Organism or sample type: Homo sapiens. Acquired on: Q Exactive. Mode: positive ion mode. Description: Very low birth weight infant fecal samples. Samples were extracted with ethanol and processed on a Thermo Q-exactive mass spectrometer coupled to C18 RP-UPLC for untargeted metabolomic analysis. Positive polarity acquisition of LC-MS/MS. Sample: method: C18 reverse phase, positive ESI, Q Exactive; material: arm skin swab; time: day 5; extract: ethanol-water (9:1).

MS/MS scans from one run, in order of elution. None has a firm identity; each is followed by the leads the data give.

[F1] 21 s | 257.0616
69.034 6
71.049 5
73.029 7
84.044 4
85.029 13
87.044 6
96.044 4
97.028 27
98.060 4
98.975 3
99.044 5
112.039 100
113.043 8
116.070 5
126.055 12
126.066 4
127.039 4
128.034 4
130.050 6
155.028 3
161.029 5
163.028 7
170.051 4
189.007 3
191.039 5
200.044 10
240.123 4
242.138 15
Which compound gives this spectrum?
Fragments with one fitting formula: 87.044 C4H7O2+, 85.029 C4H5O2+, 73.029 C3H5O2+, 69.034 C4H5O+. Ranked ion formulas (unconfirmed): C6H13N2O9+ 0.11. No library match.

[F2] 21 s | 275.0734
56.965 7
69.034 7 C4H5O+
70.065 9 C4H8N+
73.029 6 C3H5O2+
81.034 7 C5H5O+
84.045 8 C4H6NO+
85.028 12 C4H5O2+
97.028 22 C5H5O2+
109.028 7 C6H5O2+
112.039 8 C5H6NO2+
113.023 8 C5H5O3+
113.071 9 C5H9N2O+
114.055 6 C5H8NO2+
124.039 6 C6H6NO2+
126.055 5 C6H8NO2+
127.039 9 C6H7O3+
130.050 27 C5H8NO3+
142.050 12 C6H8NO3+
143.032 8
158.996 7
163.028 13
177.043 7
223.055 18
238.070 13 C9H10N4O4+•
256.081 7
256.131 8
258.133 12
275.073 100 C10H12N4NaO4+ (precursor)
What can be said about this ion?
Ion formula probably C10H12N4NaO4+. This scan alone may not settle the call.
Structure candidates for C10H12N4O4 [M+Na]+, most likely first: Deoxyinosine, O=c1[nH]cnc2c1ncn2C1CC(O)C(CO)O1, p=26% | something else, p=74%

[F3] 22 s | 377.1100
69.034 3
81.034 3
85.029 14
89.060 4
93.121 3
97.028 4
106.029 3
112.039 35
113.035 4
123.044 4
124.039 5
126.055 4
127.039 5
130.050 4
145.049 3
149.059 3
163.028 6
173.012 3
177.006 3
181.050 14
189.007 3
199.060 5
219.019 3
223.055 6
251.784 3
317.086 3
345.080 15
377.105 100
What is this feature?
Fragments with one fitting formula: 130.050 C5H8NO3+, 113.035 C4H5N2O2+, 112.039 C5H6NO2+, 89.060 C4H9O2+, 85.029 C4H5O2+, 69.034 C4H5O+. No confident formula. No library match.

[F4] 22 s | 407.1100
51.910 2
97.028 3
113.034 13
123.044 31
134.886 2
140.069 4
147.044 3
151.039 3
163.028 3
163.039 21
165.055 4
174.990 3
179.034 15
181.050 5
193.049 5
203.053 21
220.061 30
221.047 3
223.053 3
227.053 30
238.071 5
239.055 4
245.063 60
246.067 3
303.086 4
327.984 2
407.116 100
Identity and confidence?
Fragments with one fitting formula: 113.034 C4H5N2O2+. Ranked ion formulas (unconfirmed): C19H15N6O5+ 0.10. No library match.

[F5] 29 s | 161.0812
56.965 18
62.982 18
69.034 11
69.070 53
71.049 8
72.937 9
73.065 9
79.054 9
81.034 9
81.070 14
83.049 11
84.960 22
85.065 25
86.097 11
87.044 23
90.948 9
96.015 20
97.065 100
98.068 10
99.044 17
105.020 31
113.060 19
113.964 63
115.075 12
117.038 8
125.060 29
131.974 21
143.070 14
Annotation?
Neutral losses: H2O to 143.070, 2 H2O to 125.060, CH2O2 to 115.075, CH2O2 + H2O to 97.065. Fragments with one fitting formula: 87.044 C4H7O2+, 83.049 C5H7O+, 81.070 C6H9+, 73.065 C4H9O+, 71.049 C4H7O+, 69.070 C5H9+, 69.034 C4H5O+. No confident formula. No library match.

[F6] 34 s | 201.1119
56.965 19
71.049 22 C4H7O+
81.070 15 C6H9+
84.045 26
85.065 17 C5H9O+
93.070 17 C7H9+
95.049 98 C6H7O+
95.086 29 C7H11+
97.065 22 C6H9O+
99.044 25 C5H7O2+
101.060 38 C5H9O2+
109.065 30 C7H9O+ loss of C3H8O3
114.055 14
123.044 15 C7H7O2+ loss of C3H10O2
123.080 35
125.060 26 C7H9O2+ loss of C3H8O2
127.075 15 C7H11O2+ loss of C3H6O2
128.951 42
130.050 100
137.060 27 C8H9O2+ loss of C2H8O2
137.096 17 C9H13O+ loss of CH2O2 + H2O
146.961 23
147.081 20 C10H11O+ loss of 3 H2O
155.070 24 C8H11O3+ loss of C2H6O
158.962 14
165.091 55 C10H13O2+ loss of 2 H2O
183.066 15
183.102 56 C10H15O3+ loss of H2O
What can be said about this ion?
Composition C10H17O4+; not identified further. Another ion of the same compound would help confirm this.

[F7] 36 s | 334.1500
85.029 3
123.044 6 C7H7O2+
137.060 100 C8H9O2+
138.063 9
149.060 11 C9H9O2+
150.063 12
163.039 7 C9H7O3+
Best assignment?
Likely 2-Hydroxy-4-(2-hydroxyethyl)phenyl-beta-D-glucopyranoside, OCCc1ccc(OC2OC(CO)C(O)C(O)C2O)c(O)c1 or a close isomer (C14H20O8, [M+NH4]+). Class: Organooxygen compounds.

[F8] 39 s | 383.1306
85.028 2 C4H5O2+
137.133 2 C10H17+
140.068 8
167.068 4 C7H12NaO3+
184.168 2
185.041 2 C6H10NaO5+
239.089 11 C10H16NaO5+
310.121 2
383.131 100 C16H24NaO9+ (precursor)
Which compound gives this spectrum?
Ion formula probably C16H24NaO9+.
